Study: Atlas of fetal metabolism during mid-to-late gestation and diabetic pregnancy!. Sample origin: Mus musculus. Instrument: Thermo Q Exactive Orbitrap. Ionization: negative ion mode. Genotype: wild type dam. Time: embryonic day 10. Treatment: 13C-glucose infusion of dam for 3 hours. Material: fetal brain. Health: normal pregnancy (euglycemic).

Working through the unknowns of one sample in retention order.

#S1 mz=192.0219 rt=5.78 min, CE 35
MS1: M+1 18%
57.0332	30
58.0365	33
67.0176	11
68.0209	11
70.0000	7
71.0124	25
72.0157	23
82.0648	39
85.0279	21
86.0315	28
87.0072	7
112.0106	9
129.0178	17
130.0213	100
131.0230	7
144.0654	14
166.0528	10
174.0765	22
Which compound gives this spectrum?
Ion formula probably C6H7O7-. The selected precursor is its M+1 isotope peak.

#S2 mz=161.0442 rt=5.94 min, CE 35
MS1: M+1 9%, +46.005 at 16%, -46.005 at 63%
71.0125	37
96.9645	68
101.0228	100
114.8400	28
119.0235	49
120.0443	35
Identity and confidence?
Ion formula probably C6H9O5-. Much of the strong signal is not assigned to this ion.

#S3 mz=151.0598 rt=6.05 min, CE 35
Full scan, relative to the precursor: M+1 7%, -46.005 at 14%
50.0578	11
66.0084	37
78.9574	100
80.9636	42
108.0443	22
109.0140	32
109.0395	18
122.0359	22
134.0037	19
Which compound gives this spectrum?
Mass differences fit C3H6 to 109.0140. Formula: undetermined. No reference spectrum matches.

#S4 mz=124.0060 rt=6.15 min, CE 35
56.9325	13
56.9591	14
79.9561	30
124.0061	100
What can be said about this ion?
Likely inorganic or metal-containing ion. A better scan would help confirm this. The spectrum may be mixed.

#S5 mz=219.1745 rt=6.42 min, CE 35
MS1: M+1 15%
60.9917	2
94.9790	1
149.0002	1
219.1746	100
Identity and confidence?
Ion formula probably C15H23O-.

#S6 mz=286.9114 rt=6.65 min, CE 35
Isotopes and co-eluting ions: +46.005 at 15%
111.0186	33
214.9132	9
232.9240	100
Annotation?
Likely inorganic or metal-containing ion.

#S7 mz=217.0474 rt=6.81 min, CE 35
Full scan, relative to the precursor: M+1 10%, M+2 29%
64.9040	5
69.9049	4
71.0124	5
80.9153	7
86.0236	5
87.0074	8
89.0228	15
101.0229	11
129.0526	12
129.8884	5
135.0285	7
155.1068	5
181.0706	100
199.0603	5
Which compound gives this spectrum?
[M+Cl]- of C6H14O6; a weak lead is Mannitol, OCC(O)C(O)C(O)C(O)CO or something close to it.

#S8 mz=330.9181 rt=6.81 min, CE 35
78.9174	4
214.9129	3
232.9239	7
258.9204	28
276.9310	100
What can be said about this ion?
Likely inorganic or metal-containing ion.

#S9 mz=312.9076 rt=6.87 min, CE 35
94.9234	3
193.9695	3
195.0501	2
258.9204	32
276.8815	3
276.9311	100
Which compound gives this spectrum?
Likely inorganic or metal-containing ion.

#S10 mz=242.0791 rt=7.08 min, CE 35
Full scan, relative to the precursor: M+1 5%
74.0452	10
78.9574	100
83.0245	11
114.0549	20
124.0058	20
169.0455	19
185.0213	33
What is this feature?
Composition C7H17NO6P-; not identified further. A better scan would help confirm this. Much of the strong signal is not assigned to this ion.

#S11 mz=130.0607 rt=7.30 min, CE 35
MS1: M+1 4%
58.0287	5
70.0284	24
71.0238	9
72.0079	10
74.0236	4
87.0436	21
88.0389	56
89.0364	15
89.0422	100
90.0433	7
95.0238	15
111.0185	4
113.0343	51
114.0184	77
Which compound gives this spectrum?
Mass differences fit NH3 to 113.0343, H2O + NH3 to 95.0238. Formula: undetermined. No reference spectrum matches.

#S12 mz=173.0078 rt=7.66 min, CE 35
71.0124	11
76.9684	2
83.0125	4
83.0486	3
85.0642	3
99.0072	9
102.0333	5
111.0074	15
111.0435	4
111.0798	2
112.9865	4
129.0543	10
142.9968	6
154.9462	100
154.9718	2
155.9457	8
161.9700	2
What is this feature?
Ion formula probably C6H5O6-. A better scan would help confirm this. Much of the strong signal is not assigned to this ion. The spectrum may be mixed.

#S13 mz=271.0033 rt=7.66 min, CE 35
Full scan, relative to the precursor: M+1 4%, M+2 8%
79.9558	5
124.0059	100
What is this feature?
Ion formula probably C4H12N2NaO6S2-. Another ion of the same compound would help confirm this.

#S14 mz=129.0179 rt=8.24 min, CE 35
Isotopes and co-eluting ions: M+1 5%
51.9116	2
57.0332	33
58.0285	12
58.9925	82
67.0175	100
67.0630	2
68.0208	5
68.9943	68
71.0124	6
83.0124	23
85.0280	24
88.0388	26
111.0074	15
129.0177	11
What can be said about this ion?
Mass differences fit H2O to 111.0074, CO2 to 85.0280, CH2O2 to 83.0124. Formula: undetermined. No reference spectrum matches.

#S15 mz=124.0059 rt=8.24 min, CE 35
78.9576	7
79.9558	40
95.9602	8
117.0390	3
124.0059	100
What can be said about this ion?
Likely inorganic or metal-containing ion.

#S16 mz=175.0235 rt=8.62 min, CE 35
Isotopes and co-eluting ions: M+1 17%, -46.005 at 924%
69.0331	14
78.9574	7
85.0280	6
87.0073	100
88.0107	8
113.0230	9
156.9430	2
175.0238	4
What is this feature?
Composition C6H7O6-; not identified further.

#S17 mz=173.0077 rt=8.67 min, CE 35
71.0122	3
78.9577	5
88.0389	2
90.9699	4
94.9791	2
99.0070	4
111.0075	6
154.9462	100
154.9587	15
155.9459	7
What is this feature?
Composition C6H5O6-; not identified further. A better scan would help confirm this. Much of the strong signal is not assigned to this ion. The spectrum may be mixed.

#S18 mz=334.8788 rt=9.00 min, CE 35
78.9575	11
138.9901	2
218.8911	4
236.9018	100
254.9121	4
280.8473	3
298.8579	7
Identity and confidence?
Likely inorganic or metal-containing ion.

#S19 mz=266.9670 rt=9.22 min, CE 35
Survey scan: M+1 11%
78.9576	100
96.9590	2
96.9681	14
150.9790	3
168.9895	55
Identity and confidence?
Likely inorganic or metal-containing ion.

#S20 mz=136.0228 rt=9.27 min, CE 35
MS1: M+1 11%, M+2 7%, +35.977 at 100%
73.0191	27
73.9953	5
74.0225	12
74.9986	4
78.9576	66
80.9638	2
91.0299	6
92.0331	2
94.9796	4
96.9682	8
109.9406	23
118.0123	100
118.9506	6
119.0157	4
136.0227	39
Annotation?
Mass differences fit H2O to 118.0123. Formula: undetermined. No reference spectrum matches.

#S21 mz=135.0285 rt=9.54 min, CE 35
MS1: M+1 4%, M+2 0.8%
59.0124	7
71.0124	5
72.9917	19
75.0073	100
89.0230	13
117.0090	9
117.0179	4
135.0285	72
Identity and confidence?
Mass differences fit CH2O2 to 89.0230, C2H4O2 to 75.0073. Formula: undetermined. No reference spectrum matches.

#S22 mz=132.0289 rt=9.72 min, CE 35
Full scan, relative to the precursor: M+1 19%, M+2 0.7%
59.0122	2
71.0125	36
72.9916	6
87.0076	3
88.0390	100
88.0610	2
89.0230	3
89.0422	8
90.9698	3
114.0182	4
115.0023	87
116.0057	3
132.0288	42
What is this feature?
Mass differences fit NH3 to 115.0023, CO2 to 88.0390. Formula: undetermined. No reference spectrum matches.

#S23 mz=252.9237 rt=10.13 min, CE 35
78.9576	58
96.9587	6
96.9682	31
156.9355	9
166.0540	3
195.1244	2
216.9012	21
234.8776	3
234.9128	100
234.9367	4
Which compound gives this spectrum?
Likely inorganic or metal-containing ion.

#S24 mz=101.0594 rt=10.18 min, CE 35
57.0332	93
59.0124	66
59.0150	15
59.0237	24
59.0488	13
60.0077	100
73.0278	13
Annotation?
Mass differences fit C3H6 to 59.0124. Formula: undetermined. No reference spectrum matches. The spectrum may be mixed.

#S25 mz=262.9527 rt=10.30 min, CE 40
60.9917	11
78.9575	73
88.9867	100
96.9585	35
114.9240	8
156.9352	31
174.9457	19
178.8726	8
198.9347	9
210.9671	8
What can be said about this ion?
Likely inorganic or metal-containing ion.
